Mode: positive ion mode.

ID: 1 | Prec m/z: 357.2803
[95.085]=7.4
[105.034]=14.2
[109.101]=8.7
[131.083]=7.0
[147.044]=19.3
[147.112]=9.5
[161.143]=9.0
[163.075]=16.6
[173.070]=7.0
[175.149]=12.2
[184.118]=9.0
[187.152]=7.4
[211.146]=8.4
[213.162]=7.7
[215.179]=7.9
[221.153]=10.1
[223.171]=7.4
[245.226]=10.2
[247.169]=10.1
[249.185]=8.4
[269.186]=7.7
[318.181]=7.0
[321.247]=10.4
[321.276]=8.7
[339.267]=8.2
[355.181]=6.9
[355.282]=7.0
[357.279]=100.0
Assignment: The ion is C24H37O2+. This scan alone may not settle the call. It comes off at 294 s.

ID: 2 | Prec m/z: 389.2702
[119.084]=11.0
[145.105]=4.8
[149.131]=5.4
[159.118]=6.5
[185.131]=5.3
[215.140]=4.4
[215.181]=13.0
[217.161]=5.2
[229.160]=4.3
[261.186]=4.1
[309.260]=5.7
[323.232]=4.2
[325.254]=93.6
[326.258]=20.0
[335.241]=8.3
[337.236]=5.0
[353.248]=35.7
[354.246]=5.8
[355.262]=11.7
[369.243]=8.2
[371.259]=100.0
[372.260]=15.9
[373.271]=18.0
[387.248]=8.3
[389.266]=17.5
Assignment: Tentative composition C24H37O4+. This scan alone may not settle the call. (p = 0.84). It comes off at 295 s.
Peaks: 229.160 C16H21O+; 325.254 C23H33O+ (loss of CH2O2 + H2O); 337.236 C20H33O4+ (loss of C4H4); 353.248 C24H33O2+ (loss of 2 H2O); 371.259 C24H35O3+ (loss of H2O); 389.266 precursor
Chance of each structure for C24H36O4 [M+H]+: 3,12-Diketocholanic acid, CC(CCC(=O)O)C1CCC2C3CCC4CC(=O)CCC4(C)C3CC(=O)C12C: 0.10; none of these: 0.90

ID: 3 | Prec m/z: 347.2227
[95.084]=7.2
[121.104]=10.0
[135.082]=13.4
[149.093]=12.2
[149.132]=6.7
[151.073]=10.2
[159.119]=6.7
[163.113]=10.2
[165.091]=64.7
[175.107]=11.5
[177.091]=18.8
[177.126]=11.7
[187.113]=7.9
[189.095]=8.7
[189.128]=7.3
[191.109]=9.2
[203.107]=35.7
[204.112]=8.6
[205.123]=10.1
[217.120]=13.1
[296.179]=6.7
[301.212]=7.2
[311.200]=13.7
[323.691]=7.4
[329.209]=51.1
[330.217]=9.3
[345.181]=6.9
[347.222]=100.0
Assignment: The ion is C21H31O4+. This scan alone may not settle the call. It comes off at 302 s.

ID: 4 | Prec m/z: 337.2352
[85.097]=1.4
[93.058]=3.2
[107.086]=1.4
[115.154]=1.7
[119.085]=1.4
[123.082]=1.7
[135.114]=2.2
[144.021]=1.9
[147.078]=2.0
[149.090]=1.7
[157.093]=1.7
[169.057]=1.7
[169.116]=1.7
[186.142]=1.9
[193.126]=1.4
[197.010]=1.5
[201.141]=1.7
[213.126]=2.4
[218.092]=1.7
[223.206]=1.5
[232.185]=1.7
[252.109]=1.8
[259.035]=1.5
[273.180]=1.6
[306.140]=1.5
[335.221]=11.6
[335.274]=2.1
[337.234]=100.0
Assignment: Tentative composition C18H34NaO4+. This scan alone may not settle the call. It comes off at 304 s.

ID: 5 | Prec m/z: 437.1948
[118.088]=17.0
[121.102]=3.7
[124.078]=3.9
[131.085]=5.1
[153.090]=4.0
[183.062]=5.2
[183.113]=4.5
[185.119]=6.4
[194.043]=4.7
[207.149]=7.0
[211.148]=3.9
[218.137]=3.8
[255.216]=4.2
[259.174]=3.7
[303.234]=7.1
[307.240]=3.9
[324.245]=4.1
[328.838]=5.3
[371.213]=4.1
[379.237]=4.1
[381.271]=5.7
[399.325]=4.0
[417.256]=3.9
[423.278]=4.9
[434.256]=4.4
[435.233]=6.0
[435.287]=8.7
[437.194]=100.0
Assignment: Tentative composition C24H30NaO6+. This scan alone may not settle the call. It comes off at 305 s.

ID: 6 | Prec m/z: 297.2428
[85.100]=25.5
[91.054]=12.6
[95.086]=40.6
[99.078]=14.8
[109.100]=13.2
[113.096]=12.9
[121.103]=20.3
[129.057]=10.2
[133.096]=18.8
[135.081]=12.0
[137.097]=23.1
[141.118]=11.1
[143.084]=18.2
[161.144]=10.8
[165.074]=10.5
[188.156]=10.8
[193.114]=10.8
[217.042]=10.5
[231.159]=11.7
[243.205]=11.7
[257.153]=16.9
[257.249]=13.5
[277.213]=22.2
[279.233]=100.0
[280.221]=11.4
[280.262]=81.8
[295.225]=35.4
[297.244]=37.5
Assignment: The ion is C18H33O3+. It comes off at 305 s.

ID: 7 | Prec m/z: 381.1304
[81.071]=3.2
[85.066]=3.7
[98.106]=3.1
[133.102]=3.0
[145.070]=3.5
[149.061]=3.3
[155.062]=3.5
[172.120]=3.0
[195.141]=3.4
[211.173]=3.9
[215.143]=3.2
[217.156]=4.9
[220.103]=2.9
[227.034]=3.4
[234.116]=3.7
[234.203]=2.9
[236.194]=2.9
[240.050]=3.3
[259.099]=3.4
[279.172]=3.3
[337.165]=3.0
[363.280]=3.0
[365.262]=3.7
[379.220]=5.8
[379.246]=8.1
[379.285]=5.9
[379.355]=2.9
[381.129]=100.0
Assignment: Tentative composition C20H22NaO6+. This scan alone may not settle the call. It comes off at 305 s.

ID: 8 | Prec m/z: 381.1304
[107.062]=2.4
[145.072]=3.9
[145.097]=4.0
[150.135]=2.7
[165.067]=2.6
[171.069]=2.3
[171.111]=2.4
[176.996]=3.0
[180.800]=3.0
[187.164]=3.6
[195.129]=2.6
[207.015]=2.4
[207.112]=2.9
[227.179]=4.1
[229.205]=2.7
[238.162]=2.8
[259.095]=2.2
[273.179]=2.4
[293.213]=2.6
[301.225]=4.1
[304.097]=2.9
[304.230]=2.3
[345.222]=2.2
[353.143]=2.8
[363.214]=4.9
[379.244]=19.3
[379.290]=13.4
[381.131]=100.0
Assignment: Tentative composition C20H22NaO6+. This scan alone may not settle the call. It comes off at 306 s.

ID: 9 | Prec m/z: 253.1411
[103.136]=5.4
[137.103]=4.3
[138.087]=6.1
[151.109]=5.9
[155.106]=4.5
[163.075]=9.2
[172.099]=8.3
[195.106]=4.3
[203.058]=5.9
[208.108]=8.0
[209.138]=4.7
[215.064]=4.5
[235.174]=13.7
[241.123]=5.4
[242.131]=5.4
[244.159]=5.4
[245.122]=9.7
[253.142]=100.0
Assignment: The ion is C12H22NaO4+. Another ion of the same compound would help confirm this. It comes off at 306 s.

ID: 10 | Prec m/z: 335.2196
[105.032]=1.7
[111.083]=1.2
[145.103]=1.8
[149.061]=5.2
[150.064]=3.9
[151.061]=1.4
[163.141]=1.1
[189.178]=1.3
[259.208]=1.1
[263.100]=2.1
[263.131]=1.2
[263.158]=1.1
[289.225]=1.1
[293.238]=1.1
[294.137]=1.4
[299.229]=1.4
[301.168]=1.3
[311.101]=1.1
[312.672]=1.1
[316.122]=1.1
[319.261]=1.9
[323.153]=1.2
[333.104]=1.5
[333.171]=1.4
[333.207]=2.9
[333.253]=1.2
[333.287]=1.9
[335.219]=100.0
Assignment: The ion is C18H32NaO4+. This scan alone may not settle the call. It comes off at 307 s.

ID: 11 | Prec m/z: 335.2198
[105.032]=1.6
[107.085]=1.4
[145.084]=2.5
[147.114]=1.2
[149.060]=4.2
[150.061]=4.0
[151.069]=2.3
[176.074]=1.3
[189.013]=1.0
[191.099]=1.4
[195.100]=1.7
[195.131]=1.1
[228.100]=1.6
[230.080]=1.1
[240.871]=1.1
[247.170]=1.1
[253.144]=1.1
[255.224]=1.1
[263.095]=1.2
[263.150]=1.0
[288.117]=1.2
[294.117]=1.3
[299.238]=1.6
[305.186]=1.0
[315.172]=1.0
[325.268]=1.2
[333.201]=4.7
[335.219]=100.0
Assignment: Tentative composition C18H32NaO4+. It comes off at 308 s.

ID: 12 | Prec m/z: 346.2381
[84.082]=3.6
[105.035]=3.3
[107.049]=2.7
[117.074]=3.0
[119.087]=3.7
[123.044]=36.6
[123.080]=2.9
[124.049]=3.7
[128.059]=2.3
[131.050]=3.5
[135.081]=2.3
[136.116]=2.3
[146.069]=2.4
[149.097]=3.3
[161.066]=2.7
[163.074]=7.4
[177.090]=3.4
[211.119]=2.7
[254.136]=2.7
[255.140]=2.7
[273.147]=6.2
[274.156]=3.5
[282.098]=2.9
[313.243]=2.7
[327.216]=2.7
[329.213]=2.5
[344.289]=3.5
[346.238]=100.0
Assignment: Tentative composition C21H32NO3+. (p = 0.89). It comes off at 308 s.
Peaks: 84.082 C5H10N+; 107.049 C7H7O+; 123.044 C7H7O2+; 123.080 C8H11O+; 135.081 C9H11O+; 163.074 C10H11O2+; 273.147 C17H21O3+ (loss of C4H11N); 346.238 precursor

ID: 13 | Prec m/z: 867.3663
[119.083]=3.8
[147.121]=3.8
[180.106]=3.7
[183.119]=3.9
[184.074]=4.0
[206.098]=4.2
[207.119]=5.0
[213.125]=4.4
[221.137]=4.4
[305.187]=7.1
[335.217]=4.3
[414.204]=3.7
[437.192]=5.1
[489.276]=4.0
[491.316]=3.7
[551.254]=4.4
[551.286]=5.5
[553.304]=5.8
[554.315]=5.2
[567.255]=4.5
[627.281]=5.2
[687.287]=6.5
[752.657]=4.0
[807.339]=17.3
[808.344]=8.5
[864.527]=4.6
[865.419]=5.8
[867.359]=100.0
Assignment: Tentative composition C40H60NaO19+. This scan alone may not settle the call. It comes off at 308 s.

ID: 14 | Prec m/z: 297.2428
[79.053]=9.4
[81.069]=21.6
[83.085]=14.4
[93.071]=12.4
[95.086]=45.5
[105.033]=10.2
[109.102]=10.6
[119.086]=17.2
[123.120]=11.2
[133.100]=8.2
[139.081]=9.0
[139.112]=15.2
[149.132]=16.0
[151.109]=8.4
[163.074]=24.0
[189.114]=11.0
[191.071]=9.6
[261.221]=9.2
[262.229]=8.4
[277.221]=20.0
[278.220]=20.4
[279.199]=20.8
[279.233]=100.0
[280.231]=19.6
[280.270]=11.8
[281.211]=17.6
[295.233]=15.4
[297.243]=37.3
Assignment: The ion is C18H33O3+. It comes off at 309 s.

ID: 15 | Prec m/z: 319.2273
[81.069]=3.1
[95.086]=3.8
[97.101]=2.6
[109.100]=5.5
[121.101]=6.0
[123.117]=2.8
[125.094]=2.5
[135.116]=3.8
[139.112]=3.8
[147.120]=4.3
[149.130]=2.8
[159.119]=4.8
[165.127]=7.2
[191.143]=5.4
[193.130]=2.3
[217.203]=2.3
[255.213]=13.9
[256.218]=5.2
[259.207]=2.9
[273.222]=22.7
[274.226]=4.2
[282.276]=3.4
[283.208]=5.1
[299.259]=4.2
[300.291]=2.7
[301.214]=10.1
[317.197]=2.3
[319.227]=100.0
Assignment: The ion is C20H31O3+. This scan alone may not settle the call. It comes off at 311 s.

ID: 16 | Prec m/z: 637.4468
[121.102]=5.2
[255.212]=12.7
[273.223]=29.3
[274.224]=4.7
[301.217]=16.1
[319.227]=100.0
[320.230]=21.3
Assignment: The ion is C40H61O6+. This scan alone may not settle the call. (p = 0.97). It comes off at 312 s.
Peaks: 121.102 C9H13+; 301.217 C20H29O2+; 319.227 C20H31O3+

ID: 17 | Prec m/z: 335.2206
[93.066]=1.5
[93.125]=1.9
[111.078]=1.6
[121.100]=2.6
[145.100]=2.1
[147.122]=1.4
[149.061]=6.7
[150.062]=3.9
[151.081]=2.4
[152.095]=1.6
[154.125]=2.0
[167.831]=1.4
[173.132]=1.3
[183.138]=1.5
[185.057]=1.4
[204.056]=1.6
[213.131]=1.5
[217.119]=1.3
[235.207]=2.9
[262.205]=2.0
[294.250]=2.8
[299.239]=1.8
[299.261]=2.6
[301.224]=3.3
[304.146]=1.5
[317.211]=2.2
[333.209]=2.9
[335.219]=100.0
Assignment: Tentative composition C18H32NaO4+. This scan alone may not settle the call. It comes off at 312 s.

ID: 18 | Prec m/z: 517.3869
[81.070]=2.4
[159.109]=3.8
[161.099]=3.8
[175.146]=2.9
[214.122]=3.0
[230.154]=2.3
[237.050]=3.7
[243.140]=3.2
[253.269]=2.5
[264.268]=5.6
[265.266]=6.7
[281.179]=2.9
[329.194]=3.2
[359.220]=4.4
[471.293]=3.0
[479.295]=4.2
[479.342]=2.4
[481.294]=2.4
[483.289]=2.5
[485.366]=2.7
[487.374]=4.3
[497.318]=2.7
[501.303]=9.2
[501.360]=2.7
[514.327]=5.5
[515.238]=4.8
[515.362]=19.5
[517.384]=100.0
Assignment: Precursor loses CH2O to 487.374. Small ions: 81.070 C6H9+. It comes off at 313 s.

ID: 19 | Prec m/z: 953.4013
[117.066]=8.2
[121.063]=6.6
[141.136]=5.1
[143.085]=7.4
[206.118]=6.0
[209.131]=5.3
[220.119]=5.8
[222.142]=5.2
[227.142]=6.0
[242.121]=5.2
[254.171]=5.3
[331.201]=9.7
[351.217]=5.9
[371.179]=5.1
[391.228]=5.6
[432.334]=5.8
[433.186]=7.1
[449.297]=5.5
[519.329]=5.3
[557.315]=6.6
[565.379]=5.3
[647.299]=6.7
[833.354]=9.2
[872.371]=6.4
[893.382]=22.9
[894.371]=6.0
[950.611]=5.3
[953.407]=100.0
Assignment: Precursor loses C2H4O2 to 893.382. Small ions: 143.085 C11H11+, 117.066 C4H9N2O2+. It comes off at 313 s.

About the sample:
Organism or sample type: Homo sapiens
Acquired on: maXis
Material: feces
Dataset: Danone fermentation study
Accession: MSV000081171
